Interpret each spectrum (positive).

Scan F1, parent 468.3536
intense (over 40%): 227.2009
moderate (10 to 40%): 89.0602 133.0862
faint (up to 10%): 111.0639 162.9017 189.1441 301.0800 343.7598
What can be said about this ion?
Fragments with one fitting formula: 133.0862 C6H13O3+, 89.0602 C4H9O2+. Commonly read as 89.0602 (polyethylene glycol unit), though other structures fit. Formula candidates: C23H50NO8+ 0.47. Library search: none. RT = 5.3 min

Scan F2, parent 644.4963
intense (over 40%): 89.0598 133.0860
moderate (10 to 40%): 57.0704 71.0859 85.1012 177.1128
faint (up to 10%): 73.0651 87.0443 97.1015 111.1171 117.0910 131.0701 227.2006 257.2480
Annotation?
Tentatively CCCCCCCCCCCCOCCOCCOCCOCCOCCOCCOCCOCCOCCOCCO or a related isomer (C32H66O11, [M+NH4]+). Likely class: Organooxygen compounds. (p = 0.53). RT = 5.4 min.
Annotated peaks: 57.0704 C4H9+; 71.0859 C5H11+; 73.0651 C4H9O+; 85.1012 C6H13+; 87.0443 C4H7O2+; 89.0598 C4H9O2+; 97.1015 C7H13+; 117.0910 C6H13O2+; 133.0860 C6H13O3+; 177.1128 C8H17O4+; 227.2006 C14H27O2+; 257.2480 C16H33O2+
Structure candidates for C32H66O11 [M+NH4]+, most likely first: CCCCCCCCCCCCOCCOCCOCCOCCOCCOCCOCCOCCOCCOCCO 53%; something else 47%

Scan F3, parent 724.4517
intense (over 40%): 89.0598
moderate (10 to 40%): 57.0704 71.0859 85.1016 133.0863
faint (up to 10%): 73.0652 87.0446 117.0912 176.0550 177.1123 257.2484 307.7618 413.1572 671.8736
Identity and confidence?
Tentatively CCCCCCCCCCCCOCCOCCOCCOCCOCCOCCOCCOCCOCCOCCOS(=O)(=O)O or a related isomer (C32H66O14S, [M+NH4]+). (p = 0.62). RT = 5.4 min.
Annotated peaks: 57.0704 C4H9+; 71.0859 C5H11+; 73.0652 C4H9O+; 85.1016 C6H13+; 87.0446 C4H7O2+; 89.0598 C4H9O2+; 117.0912 C6H13O2+; 133.0863 C6H13O3+; 176.0550 C6H10NO5+; 177.1123 C8H17O4+; 257.2484 C16H33O2+
Structure candidates for C32H66O14S [M+NH4]+, most likely first: CCCCCCCCCCCCOCCOCCOCCOCCOCCOCCOCCOCCOCCOCCOS(=O)(=O)O 62%; something else 38%

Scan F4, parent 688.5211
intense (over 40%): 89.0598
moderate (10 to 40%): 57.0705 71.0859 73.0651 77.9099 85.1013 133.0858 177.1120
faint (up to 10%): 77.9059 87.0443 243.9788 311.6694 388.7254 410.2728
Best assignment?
Tentatively CCCCCCCCCCCCOCCOCCOCCOCCOCCOCCOCCOCCOCCOCCOCCO or a related isomer (C34H70O12, [M+NH4]+). Likely class: Organooxygen compounds. (p = 0.56). RT = 5.4 min.
Annotated peaks: 57.0705 C4H9+; 71.0859 C5H11+; 73.0651 C4H9O+; 85.1013 C6H13+; 87.0443 C4H7O2+; 89.0598 C4H9O2+; 133.0858 C6H13O3+; 177.1120 C8H17O4+
Structure candidates for C34H70O12 [M+NH4]+, most likely first: CCCCCCCCCCCCOCCOCCOCCOCCOCCOCCOCCOCCOCCOCCOCCO 56%; something else 44%

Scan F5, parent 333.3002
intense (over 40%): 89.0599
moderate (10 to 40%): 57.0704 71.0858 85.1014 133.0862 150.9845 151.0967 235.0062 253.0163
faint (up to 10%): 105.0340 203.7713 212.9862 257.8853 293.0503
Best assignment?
Tentatively 2-[2-(2-tridecoxyethoxy)ethoxy]ethanol, CCCCCCCCCCCCCOCCOCCOCCO or a related isomer (C19H40O4, [M+H]+). Likely class: Organooxygen compounds. (p = 0.62). RT = 5.5 min.
Annotated peaks: 57.0704 C4H9+; 71.0858 C5H11+; 85.1014 C6H13+; 151.0967 C6H15O4+ loss of C13H26
Structure candidates for C19H40O4 [M+H]+, most likely first: 2-[2-(2-tridecoxyethoxy)ethoxy]ethanol, CCCCCCCCCCCCCOCCOCCOCCO 62%; 2-[2-[2-(11-methyldodecoxy)ethoxy]ethoxy]ethanol, CC(C)CCCCCCCCCCOCCOCCOCCO 4%; something else 34%

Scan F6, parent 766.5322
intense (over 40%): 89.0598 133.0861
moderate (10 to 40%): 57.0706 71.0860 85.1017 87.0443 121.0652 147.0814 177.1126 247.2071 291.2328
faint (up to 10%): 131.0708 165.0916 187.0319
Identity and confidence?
Tentatively CCCCCCCCCc1ccc(OCCOCCOCCOCCOCCOCCOCCOCCOCCOCCOCCOCCO)cc1 or a related isomer (C39H72O13, [M+NH4]+). Likely class: Phenol ethers. (p = 0.53). RT = 5.6 min.
Annotated peaks: 57.0706 C4H9+; 71.0860 C5H11+; 85.1017 C6H13+; 87.0443 C4H7O2+; 89.0598 C4H9O2+; 121.0652 C8H9O+; 131.0708 C6H11O3+; 133.0861 C6H13O3+; 147.0814 C10H11O+; 165.0916 C10H13O2+; 177.1126 C8H17O4+; 291.2328 C19H31O2+
Structure candidates for C39H72O13 [M+NH4]+, most likely first: CCCCCCCCCc1ccc(OCCOCCOCCOCCOCCOCCOCCOCCOCCOCCOCCOCCO)cc1 34%; CCCCCCC(C)(C)c1ccc(OCCOCCOCCOCCOCCOCCOCCOCCOCCOCCOCCOCCO)cc1 10%; CCC(C)CCC(CC)c1ccc(OCCOCCOCCOCCOCCOCCOCCOCCOCCOCCOCCOCCO)cc1 6%; CCCCC(CCCC)c1ccc(OCCOCCOCCOCCOCCOCCOCCOCCOCCOCCOCCOCCO)cc1 3%; something else 47%

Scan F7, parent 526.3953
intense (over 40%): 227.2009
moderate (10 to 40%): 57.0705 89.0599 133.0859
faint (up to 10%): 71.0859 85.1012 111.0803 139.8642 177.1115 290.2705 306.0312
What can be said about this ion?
[M+NH4]+ of C26H52O9; probably CCCCCCCCCCCC(=O)OCCOCCOCCOCCOCCOCCOCCO or a near isomer. (p = 0.72). RT = 5.6 min.
Annotated peaks: 57.0705 C4H9+; 71.0859 C5H11+; 85.1012 C6H13+; 89.0599 C4H9O2+; 133.0859 C6H13O3+; 227.2009 C14H27O2+
Structure candidates for C26H52O9 [M+NH4]+, most likely first: CCCCCCCCCCCC(=O)OCCOCCOCCOCCOCCOCCOCCO 72%; something else 28%

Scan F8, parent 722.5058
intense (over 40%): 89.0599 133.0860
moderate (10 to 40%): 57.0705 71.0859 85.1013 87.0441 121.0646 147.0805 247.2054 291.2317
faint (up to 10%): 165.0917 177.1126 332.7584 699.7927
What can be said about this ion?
Tentatively CCCCCCCCCc1ccc(OCCOCCOCCOCCOCCOCCOCCOCCOCCOCCOCCO)cc1 or a related isomer (C37H68O12, [M+NH4]+). Likely class: Phenol ethers. (p = 0.52). RT = 5.6 min.
Annotated peaks: 57.0705 C4H9+; 71.0859 C5H11+; 85.1013 C6H13+; 87.0441 C4H7O2+; 89.0599 C4H9O2+; 121.0646 C8H9O+; 133.0860 C6H13O3+; 147.0805 C10H11O+; 165.0917 C10H13O2+; 177.1126 C8H17O4+; 247.2054 C17H27O+; 291.2317 C19H31O2+
Structure candidates for C37H68O12 [M+NH4]+, most likely first: CCCCCCCCCc1ccc(OCCOCCOCCOCCOCCOCCOCCOCCOCCOCCOCCO)cc1 37%; CCCCCCC(C)(C)c1ccc(OCCOCCOCCOCCOCCOCCOCCOCCOCCOCCOCCO)cc1 11%; CCC(C)CCC(CC)c1ccc(OCCOCCOCCOCCOCCOCCOCCOCCOCCOCCOCCO)cc1 6%; something else 46%

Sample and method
Source: Homo sapiens
Mass spectrometer: Q Exactive
Study design: Skin swabs from palms, back of hand and forehead were compared between people working in a pharmacy and people in a controlled environment. The study looks at possible drug contamination on skin.
Material: skin swab
Data set: Pharm vs Control Skin study
MassIVE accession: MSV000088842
